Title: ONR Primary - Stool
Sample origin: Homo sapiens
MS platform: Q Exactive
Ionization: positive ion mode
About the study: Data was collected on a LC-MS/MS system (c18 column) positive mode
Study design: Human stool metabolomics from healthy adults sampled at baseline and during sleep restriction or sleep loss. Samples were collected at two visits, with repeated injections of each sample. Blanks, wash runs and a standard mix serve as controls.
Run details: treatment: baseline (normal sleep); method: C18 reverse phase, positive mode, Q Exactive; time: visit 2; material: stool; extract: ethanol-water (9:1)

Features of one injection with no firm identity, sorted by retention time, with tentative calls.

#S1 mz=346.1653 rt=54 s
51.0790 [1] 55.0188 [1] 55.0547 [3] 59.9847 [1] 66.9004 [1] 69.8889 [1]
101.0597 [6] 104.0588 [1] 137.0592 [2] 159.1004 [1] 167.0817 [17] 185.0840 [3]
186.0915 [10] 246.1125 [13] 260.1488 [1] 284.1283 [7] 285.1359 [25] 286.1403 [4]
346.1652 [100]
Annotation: Small ions: 167.0817 C8H11N2O2+, 101.0597 C5H9O2+, 55.0547 C4H7+.

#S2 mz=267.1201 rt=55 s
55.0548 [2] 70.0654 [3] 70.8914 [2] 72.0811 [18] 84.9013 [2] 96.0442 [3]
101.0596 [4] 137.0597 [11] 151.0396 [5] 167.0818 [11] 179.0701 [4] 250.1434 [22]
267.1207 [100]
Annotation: Small ions: 101.0596 C5H9O2+, 96.0442 C5H6NO+, 72.0811 C4H10N+, 70.0654 C4H8N+, 55.0548 C4H7+.

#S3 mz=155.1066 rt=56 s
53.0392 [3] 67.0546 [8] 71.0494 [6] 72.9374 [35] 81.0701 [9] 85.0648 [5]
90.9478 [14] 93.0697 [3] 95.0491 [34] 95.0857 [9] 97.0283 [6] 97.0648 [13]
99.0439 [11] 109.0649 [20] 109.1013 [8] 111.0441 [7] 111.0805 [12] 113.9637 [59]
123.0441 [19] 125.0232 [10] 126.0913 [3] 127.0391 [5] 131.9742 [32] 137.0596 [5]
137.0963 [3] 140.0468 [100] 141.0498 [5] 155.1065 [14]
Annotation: Likely formula C9H14O2 ([M+H]+, ion C9H15O2+). Some main peaks are unassigned, so the spectrum may be mixed.

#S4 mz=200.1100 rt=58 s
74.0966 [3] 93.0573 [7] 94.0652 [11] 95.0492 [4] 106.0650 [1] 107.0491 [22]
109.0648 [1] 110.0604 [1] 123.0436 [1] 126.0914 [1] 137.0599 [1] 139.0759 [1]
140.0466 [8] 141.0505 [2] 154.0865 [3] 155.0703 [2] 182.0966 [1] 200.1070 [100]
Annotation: Small ions: 95.0492 C6H7O+, 94.0652 C6H8N+, 74.0966 C4H12N+.

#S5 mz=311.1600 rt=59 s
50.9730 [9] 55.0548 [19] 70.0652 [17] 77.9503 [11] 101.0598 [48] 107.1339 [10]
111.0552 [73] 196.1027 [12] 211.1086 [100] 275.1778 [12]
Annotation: Small ions: 111.0552 C5H7N2O+, 101.0598 C5H9O2+, 70.0652 C4H8N+, 55.0548 C4H7+. Commonly read as 70.0652 (proline immonium), though other structures fit.

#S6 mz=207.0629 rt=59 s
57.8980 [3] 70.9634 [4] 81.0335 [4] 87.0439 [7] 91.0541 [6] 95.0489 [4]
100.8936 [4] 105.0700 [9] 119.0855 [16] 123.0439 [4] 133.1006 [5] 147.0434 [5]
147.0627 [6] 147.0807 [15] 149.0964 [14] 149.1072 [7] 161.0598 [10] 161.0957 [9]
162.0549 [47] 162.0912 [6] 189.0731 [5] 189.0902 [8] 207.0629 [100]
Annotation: Small ions: 123.0439 C7H7O2+, 105.0700 C8H9+, 95.0489 C6H7O+, 91.0541 C7H7+, 87.0439 C4H7O2+, 81.0335 C5H5O+.

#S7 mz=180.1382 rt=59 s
65.0391 [1][C5H5+] 67.0545 [1][C5H7+] 85.0284 [3] 91.0543 [1][C7H7+ (loss of C4H11NO)] 93.0698 [3][C7H9+ (loss of C4H9NO)] 95.0492 [1][C6H7O+ (loss of C5H11N)]
97.0648 [2][C6H9O+ (loss of C5H9N)] 99.0440 [3] 105.0698 [2][C8H9+ (loss of C3H9NO)] 107.0856 [4][C8H11+ (loss of C3H7NO)] 109.0644 [1][C7H9O+ (loss of C4H9N)] 111.0444 [1]
117.0698 [2][C9H9+ (loss of C2H9NO)] 119.0853 [1][C9H11+ (loss of C2H7NO)] 121.0648 [5][C8H9O+ (loss of C3H9N)] 121.1008 [1] 123.0438 [1] 123.0803 [1][C8H11O+ (loss of C3H7N)]
124.0503 [7] 133.1013 [2][C10H13+ (loss of CH5NO)] 135.0552 [3] 135.0804 [8][C9H11O+ (loss of C2H7N)] 136.1121 [18][C9H14N+ (loss of C2H4O)] 139.0393 [1]
142.0612 [4] 149.0592 [1] 163.0755 [4] 180.1382 [100][C11H18NO+ (precursor)]
Annotation: Best ion formula, uncertain: C11H18NO+.

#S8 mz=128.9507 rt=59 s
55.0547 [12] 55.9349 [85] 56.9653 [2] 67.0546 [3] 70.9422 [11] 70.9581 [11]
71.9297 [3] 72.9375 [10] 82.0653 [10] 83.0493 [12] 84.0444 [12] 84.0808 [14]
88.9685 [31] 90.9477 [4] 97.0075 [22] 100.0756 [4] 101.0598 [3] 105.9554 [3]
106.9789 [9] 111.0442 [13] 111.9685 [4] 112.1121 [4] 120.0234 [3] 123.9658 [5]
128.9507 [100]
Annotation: Likely inorganic or metal-containing ion.

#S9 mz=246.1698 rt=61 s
69.0703 [6][C5H9+] 71.9640 [3] 90.1162 [3] 95.0486 [3] 99.0439 [26][C5H7O2+] 100.0756 [4][C5H10NO+]
101.9009 [4] 106.0119 [3] 115.0755 [8][C6H11O2+] 125.0604 [6][C7H9O2+] 127.0751 [4][C7H11O2+] 160.0757 [4]
175.0403 [4] 187.0966 [100][C9H15O4+ (loss of C3H9N)] 188.1002 [5] 188.2431 [4] 246.1702 [47][C12H24NO4+ (precursor)]
Annotation: Likely formula C12H24NO4 ([M]+, ion C12H24NO4+). Class: Organonitrogen compounds.

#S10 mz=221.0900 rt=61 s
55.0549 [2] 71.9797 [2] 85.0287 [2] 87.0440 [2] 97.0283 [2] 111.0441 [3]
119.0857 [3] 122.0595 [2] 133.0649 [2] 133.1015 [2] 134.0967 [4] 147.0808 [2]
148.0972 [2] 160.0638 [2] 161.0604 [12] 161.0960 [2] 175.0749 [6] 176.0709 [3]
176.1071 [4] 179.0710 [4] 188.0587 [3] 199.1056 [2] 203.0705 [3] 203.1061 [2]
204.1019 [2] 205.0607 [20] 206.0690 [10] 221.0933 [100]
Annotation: Small ions: 148.0972 C6H14NO3+, 111.0441 C6H7O2+, 97.0283 C5H5O2+, 87.0440 C4H7O2+, 85.0287 C4H5O2+.

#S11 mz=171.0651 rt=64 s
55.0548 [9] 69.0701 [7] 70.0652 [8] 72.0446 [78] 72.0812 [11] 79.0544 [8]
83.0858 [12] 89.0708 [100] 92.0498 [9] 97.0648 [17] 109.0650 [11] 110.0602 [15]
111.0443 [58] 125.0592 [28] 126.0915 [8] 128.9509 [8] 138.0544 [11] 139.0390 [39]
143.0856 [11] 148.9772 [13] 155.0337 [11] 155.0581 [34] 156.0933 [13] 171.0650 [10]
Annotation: Ion formula C8H11O4+; adduct and structure open. A better scan would help confirm this.

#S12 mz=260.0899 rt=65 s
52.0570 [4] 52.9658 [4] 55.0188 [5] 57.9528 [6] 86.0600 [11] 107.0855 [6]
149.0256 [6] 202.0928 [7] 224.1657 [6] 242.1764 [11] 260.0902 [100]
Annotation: Best ion formula, uncertain: C12H15NNaO4+. Another ion of the same compound would help confirm this.

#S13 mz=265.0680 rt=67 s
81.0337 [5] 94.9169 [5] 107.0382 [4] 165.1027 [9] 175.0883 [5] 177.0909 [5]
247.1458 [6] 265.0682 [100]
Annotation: Ion formula C11H14NaO6+; adduct and structure open. Another ion of the same compound would help confirm this.

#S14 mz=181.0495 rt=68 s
65.0390 [11][C5H5+] 67.0546 [5][C5H7+] 69.0339 [5][C4H5O+] 79.0544 [3][C6H7+] 82.0414 [2] 85.0285 [8][C4H5O2+ (loss of C5H4O2)]
93.0699 [8][C7H9+ (loss of C2O4)] 95.0490 [6][C6H7O+ (loss of C3H2O3)] 97.0648 [6][C6H9O+ (loss of C3O3)] 99.0440 [5][C5H7O2+ (loss of C4H2O2)] 107.0854 [6] 110.0361 [4][C6H6O2+•]
111.0439 [6][C6H7O2+ (loss of C3H2O2)] 121.0650 [5] 121.1012 [5] 123.0438 [7][C7H7O2+ (loss of C2H2O2)] 125.0598 [2][C7H9O2+ (loss of C2O2)] 135.0553 [7]
135.0804 [14] 136.0755 [2] 136.1121 [12] 138.0316 [2][C7H6O3+•] 139.0755 [6] 142.0262 [8][C6H6O4+•]
163.0756 [8] 163.1122 [2] 171.0650 [8] 181.0495 [100][C9H9O4+ (precursor)]
Annotation: Ion formula C9H9O4+; adduct and structure open.

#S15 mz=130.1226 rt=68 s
55.0548 [10][C4H7+ (loss of C3H9NO)] 56.0499 [17][C3H6N+ (loss of C4H10O)] 57.0703 [13][C4H9+ (loss of C3H7NO)] 60.0448 [5][C2H6NO+ (loss of C5H10)] 67.0546 [30][C5H7+ (loss of C2H9NO)] 69.0702 [31][C5H9+ (loss of C2H7NO)]
70.0654 [8][C4H8N+ (loss of C3H8O)] 70.9421 [10] 71.0494 [20][C4H7O+ (loss of C3H9N)] 71.9296 [33] 72.9373 [19] 74.0967 [12][C4H12N+ (loss of C3H4O)]
84.0445 [11] 84.0809 [23][C5H10N+ (loss of C2H6O)] 86.0058 [4] 89.9399 [31] 90.9478 [9] 91.0540 [14]
93.0697 [5] 95.0855 [100][C7H11+ (loss of H2O + NH3)] 97.0077 [28] 103.0541 [10] 107.9505 [44] 111.9685 [4]
112.1120 [16][C7H14N+ (loss of H2O)] 120.0236 [8] 125.9610 [58] 130.1227 [89][C7H16NO+ (precursor)]
Annotation: Likely formula C7H15NO ([M+H]+, ion C7H16NO+).

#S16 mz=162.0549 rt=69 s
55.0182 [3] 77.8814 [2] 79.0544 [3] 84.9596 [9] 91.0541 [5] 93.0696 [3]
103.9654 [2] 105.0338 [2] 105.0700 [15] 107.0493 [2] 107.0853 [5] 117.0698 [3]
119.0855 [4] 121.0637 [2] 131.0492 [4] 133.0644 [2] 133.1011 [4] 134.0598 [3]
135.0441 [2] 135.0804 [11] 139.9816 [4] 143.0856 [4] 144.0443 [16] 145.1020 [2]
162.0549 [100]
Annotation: Likely formula C9H7NO2 ([M+H]+, ion C9H8NO2+).

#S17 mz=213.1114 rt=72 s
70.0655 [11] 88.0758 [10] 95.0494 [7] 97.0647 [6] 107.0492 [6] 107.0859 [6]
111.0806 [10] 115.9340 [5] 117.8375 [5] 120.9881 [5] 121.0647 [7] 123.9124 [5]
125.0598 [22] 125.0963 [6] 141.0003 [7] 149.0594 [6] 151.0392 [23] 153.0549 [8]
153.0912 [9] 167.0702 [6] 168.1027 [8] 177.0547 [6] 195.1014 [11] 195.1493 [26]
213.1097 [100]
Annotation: Precursor loses H2O to 195.1014, C2H6O to 167.0702, C2H4O2 to 153.0912. Small ions: 153.0912 C9H13O2+, 153.0549 C8H9O3+, 125.0963 C8H13O+, 125.0598 C7H9O2+, 121.0647 C8H9O+, 111.0806 C7H11O+, 107.0859 C8H11+, 107.0492 C7H7O+, 97.0647 C6H9O+, 95.0494 C6H7O+, 88.0758 C4H10NO+, 70.0655 C4H8N+. Commonly read as 70.0655 (proline immonium), though other structures fit.

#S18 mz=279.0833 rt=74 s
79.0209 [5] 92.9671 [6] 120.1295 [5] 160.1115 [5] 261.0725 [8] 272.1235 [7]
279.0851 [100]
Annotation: Best ion formula, uncertain: C12H16NaO6+. A better scan would help confirm this.

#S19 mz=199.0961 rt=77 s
63.9113 [4] 74.0966 [32] 93.0699 [22][C7H9+] 95.0491 [35][C6H7O+] 97.0648 [5][C6H9O+] 98.0602 [20]
100.0753 [8] 107.0496 [4][C7H7O+ (loss of C3H8O3)] 109.0648 [8][C7H9O+ (loss of C3H6O3)] 121.0646 [25][C8H9O+ (loss of C2H6O3)] 123.0439 [8][C7H7O2+ (loss of C3H8O2)] 125.0591 [5][C7H9O2+ (loss of C3H6O2)]
135.0801 [7][C9H11O+ (loss of CH2O2 + H2O)] 139.0753 [6][C8H11O2+ (loss of C2H4O2)] 140.0466 [45][C7H8O3+•] 149.0598 [5][C9H9O2+ (loss of CH6O2)] 152.1066 [7] 153.0372 [5]
153.0909 [9][C9H13O2+ (loss of CH2O2)] 155.0704 [8][C8H11O3+ (loss of C2H4O)] 163.0755 [5][C10H11O2+ (loss of 2 H2O)] 166.0623 [7] 176.0717 [5] 181.0319 [7]
181.0858 [100][C10H13O3+ (loss of H2O)] 182.1171 [7] 193.1199 [5] 199.0943 [19][C10H15O4+ (precursor)]
Annotation: Likely formula C10H14O4 ([M+H]+, ion C10H15O4+). Class: Phenols. A better scan would help confirm this.
